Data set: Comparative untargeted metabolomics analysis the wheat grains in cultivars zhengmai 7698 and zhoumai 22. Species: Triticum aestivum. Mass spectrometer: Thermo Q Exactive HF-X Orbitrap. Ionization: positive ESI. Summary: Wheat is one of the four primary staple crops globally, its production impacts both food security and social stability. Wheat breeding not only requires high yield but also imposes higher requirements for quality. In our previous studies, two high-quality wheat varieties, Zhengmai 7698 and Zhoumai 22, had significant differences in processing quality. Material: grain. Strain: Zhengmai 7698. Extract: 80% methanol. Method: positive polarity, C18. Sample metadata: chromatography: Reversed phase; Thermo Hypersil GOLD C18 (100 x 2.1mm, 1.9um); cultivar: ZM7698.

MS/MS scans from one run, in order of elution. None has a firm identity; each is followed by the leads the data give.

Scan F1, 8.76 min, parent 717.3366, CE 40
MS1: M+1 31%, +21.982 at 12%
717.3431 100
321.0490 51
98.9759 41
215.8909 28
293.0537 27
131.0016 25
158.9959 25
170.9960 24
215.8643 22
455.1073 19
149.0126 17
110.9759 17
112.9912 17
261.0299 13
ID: No confident match or formula.

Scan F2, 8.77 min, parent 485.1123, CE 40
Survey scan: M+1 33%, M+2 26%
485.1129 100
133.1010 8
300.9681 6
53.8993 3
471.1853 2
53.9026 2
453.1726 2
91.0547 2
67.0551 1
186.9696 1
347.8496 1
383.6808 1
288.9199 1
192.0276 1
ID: By mass alone: 133.1010 C10H13+, 91.0547 C7H7+, 67.0551 C5H7+. Commonly read as 91.0547 (benzyl or tropylium), though other structures fit.

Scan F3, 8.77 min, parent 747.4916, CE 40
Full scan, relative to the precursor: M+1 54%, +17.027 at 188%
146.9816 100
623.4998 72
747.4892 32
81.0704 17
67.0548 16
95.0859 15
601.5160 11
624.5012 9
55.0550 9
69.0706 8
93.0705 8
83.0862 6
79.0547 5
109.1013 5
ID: By mass alone: 95.0859 C7H11+, 93.0705 C7H9+, 83.0862 C6H11+, 81.0704 C6H9+, 79.0547 C6H7+, 69.0706 C5H9+, 67.0548 C5H7+, 55.0550 C4H7+. Candidate ion formulas, none certain: C41H73NaO8P+ (score 0.24, explains 97%).

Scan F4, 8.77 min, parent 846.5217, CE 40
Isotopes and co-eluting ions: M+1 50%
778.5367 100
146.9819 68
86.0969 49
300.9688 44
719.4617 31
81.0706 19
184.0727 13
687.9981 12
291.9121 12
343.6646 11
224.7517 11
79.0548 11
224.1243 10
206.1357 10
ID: By mass alone: 86.0969 C5H12N+, 81.0706 C6H9+, 79.0548 C6H7+.

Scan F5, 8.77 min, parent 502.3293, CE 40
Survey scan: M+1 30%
502.3305 100 precursor
86.0969 70 C5H12N+
163.0155 22 C5H8O4P+
125.0001 20 C2H6O4P+
71.0736 12
81.0704 12 C6H9+
67.0549 10 C5H7+
459.2380 10
215.9085 8
95.0861 8 C7H11+
120.9664 7
184.0733 7 C5H15NO4P+
164.0078 6
55.0551 6 C4H7+
ID: C26H49NO6P+; most likely C26H48NO6P as [M+H]+. No structure assigned. Likely class: Glycerophospholipids.

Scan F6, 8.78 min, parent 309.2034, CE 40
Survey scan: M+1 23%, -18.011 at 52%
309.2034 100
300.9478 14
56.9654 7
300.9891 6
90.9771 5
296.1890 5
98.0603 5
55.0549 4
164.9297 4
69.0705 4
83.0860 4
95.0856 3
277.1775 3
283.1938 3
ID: Best ion formula, uncertain: C16H30NaO4+. The call may need more than this one scan.

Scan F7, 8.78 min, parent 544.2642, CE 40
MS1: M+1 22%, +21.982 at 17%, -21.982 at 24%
207.9982 100 C3H8NNaO6P+
120.9662 28
337.2733 21
544.2596 14 precursor
67.0549 11 C5H7+
81.0705 10 C6H9+
95.0858 9 C7H11+
69.0705 7 C5H9+
110.0216 7 C3H5NNaO2+
457.2315 6
55.0549 5 C4H7+
300.9848 4
ID: Probably LPS 18:2, C24H44NO9P, as [M+Na]+.

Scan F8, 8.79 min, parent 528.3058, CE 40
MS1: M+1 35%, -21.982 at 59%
104.1073 100 C5H14NO+
469.2327 54 C22H39NaO7P+ (loss of C3H9N)
528.3040 45 precursor
86.0969 20 C5H12N+
146.9820 15 C2H5NaO4P+
323.2571 5 C18H36NaO3+
67.0547 5 C5H7+
300.9643 5
95.0857 5 C7H11+
81.0704 4 C6H9+
ID: A weak lead: LPC 17:2, C25H48NO7P, [M+Na]+.

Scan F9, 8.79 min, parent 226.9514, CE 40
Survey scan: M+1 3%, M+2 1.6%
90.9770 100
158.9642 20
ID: Likely salt cluster ion: C3HO4F3Na3+.

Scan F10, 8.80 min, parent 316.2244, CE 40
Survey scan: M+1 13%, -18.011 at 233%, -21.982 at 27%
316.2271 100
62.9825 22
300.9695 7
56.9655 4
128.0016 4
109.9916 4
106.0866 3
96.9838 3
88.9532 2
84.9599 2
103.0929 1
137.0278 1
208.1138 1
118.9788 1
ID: Composition C18H31NNaO2+; not identified further. Another ion of the same compound would help confirm this.

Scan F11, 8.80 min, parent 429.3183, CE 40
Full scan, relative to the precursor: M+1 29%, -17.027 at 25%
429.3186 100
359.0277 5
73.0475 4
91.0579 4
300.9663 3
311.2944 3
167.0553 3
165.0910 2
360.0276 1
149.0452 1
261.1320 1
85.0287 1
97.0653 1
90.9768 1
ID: Reads as siloxane background ion.

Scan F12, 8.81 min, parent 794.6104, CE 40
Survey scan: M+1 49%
794.6117 100 precursor
484.3243 4 C24H47NNaO7+
216.9333 4
86.0971 1 C5H12N+
300.9760 1
494.3116 1 C25H45NNaO7+
ID: Best ion formula, uncertain: C44H85NNaO9+. Another ion of the same compound would help confirm this.

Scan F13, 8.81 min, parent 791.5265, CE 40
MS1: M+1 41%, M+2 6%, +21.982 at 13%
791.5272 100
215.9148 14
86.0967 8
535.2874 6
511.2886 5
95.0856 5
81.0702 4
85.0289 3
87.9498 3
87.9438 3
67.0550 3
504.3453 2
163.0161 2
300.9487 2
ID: By mass alone: 95.0856 C7H11+, 86.0967 C5H12N+, 85.0289 C4H5O2+, 81.0702 C6H9+, 67.0550 C5H7+.

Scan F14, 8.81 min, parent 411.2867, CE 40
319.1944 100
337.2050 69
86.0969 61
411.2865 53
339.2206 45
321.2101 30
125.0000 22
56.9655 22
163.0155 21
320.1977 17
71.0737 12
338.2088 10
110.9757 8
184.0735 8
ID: By mass alone: 86.0969 C5H12N+. The spectrum may be mixed.

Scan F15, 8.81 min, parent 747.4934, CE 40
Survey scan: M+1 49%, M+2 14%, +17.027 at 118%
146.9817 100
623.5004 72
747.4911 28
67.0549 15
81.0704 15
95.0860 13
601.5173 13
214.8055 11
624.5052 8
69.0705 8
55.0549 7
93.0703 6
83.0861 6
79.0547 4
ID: By mass alone: 95.0860 C7H11+, 93.0703 C7H9+, 83.0861 C6H11+, 81.0704 C6H9+, 69.0705 C5H9+, 67.0549 C5H7+, 55.0549 C4H7+. Candidate ion formulas, none certain: C41H73NaO8P+ (score 0.42, explains 95%).

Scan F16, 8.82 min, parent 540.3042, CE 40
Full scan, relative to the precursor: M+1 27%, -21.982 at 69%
104.1072 100 C5H14NO+
481.2323 49 C23H39NaO7P+ (loss of C3H9N)
86.0969 18 C5H12N+
146.9818 15 C2H5NaO4P+
ID: C26H48NNaO7P+; most likely C26H48NO7P as [M+Na]+. No structure assigned. Likely class: Glycerophospholipids.

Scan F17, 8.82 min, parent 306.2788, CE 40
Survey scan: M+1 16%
306.2789 100 precursor
98.0605 9 C5H8NO+
67.0549 5 C5H7+
69.0706 5 C5H9+
81.0705 4 C6H9+
55.0550 4 C4H7+
95.0859 3 C7H11+
216.1697 2
83.0862 1 C6H11+
85.0527 1
90.9771 1
79.0548 1 C6H7+
109.1018 1 C8H13+
208.1702 1 C13H22NO+ (loss of C7H14)
ID: C20H36NO+; most likely C20H35NO as [M+H]+. No structure assigned.
Possible structures for C20H35NO [M+H]+ (probability): 2-[(8Z,11Z)-heptadeca-8,11-dienyl]-4,5-dihydro-1,3-oxazole, CCCCCC=CCC=CCCCCCCCC1=NCCO1 (30%) | not listed (70%)

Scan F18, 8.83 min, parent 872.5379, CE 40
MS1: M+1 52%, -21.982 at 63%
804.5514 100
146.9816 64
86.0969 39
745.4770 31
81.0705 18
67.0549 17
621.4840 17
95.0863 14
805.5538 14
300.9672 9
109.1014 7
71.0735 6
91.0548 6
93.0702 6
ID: By mass alone: 109.1014 C8H13+, 95.0863 C7H11+, 93.0702 C7H9+, 91.0548 C7H7+, 86.0969 C5H12N+, 81.0705 C6H9+, 67.0549 C5H7+. Commonly read as 86.0969 (leucine or isoleucine immonium), though other structures fit.

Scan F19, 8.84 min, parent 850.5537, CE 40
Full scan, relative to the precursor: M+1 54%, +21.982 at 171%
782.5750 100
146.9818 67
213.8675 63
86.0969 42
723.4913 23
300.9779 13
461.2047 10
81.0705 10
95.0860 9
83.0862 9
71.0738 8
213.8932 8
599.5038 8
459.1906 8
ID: By mass alone: 95.0860 C7H11+, 86.0969 C5H12N+, 83.0862 C6H11+, 81.0705 C6H9+. Commonly read as 86.0969 (leucine or isoleucine immonium), though other structures fit.

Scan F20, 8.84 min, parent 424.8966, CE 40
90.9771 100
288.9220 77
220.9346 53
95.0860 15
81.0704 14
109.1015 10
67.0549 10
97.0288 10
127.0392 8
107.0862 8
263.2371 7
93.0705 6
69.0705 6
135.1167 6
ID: By mass alone: 135.1167 C10H15+, 127.0392 C6H7O3+, 109.1015 C8H13+, 107.0862 C8H11+, 97.0288 C5H5O2+, 95.0860 C7H11+, 93.0705 C7H9+, 81.0704 C6H9+, 69.0705 C5H9+, 67.0549 C5H7+. The spectrum may be mixed.

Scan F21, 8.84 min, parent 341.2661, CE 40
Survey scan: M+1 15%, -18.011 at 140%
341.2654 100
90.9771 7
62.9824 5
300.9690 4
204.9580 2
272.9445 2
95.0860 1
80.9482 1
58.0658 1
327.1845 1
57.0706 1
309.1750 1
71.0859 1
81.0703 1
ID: By mass alone: 95.0860 C7H11+, 81.0703 C6H9+, 71.0859 C5H11+, 58.0658 C3H8N+, 57.0706 C4H9+.

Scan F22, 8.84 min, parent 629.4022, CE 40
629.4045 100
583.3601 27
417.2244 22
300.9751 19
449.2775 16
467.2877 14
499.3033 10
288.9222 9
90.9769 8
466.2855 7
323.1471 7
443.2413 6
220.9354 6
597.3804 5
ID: Neutral losses: C2H6O to 583.3601. The spectrum may be mixed.

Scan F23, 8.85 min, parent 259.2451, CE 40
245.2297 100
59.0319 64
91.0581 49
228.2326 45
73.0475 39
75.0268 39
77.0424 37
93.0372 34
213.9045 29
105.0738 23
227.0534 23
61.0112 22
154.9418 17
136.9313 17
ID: Not annotated. The spectrum may be mixed.

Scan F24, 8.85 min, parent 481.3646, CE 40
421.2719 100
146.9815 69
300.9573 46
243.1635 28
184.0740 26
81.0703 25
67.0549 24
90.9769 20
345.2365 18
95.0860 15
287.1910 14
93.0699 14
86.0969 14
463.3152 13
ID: By mass alone: 95.0860 C7H11+, 93.0699 C7H9+, 86.0969 C5H12N+, 81.0703 C6H9+, 67.0549 C5H7+. The spectrum may be mixed.

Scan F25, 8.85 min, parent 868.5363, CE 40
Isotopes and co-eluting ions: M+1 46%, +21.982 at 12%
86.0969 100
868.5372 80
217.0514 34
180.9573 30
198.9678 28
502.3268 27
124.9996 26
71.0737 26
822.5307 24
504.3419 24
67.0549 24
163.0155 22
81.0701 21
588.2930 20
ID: Neutral losses: CH2O2 to 822.5307. By mass alone: 86.0969 C5H12N+, 81.0701 C6H9+, 67.0549 C5H7+.

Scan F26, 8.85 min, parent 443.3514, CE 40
142.9386 100
81.0703 34 C6H9+
95.0860 27 C7H11+
109.1015 24 C8H13+
97.0653 23 C6H9O+
109.0651 16 C7H9O+
363.2481 15
107.0855 15 C8H11+
425.3396 14
137.1323 12 C10H17+
67.0546 12 C5H7+
147.1168 11 C11H15+
93.0700 11 C7H9+
69.0704 11 C5H9+
ID: C29H47O3+; most likely C29H46O3 as [M+H]+. No structure assigned. The spectrum may be mixed.

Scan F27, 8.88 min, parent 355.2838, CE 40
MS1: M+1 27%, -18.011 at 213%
355.2851 100 precursor
91.0581 83
73.0475 75
285.0095 64
81.0704 63 C6H9+
95.0860 63 C7H11+
263.2372 63 C18H31O+ (loss of C3H8O3)
245.2267 49 C18H29+
337.2741 43 C21H37O3+ (loss of H2O)
67.0549 43 C5H7+
268.9779 36
109.1014 33 C8H13+
69.0706 28 C5H9+
83.0861 24 C6H11+
ID: Composition C21H39O4+; not identified further.

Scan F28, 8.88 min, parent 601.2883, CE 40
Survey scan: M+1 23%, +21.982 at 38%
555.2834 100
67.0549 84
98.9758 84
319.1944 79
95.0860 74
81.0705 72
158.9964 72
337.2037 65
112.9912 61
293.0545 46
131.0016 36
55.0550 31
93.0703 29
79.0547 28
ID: Neutral losses: CH2O2 to 555.2834. By mass alone: 95.0860 C7H11+, 93.0703 C7H9+, 81.0705 C6H9+, 79.0547 C6H7+, 67.0549 C5H7+, 55.0550 C4H7+.

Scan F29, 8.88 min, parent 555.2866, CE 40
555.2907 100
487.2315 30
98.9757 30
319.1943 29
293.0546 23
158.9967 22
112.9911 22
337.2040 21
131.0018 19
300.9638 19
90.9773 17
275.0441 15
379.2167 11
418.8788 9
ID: Unassigned.
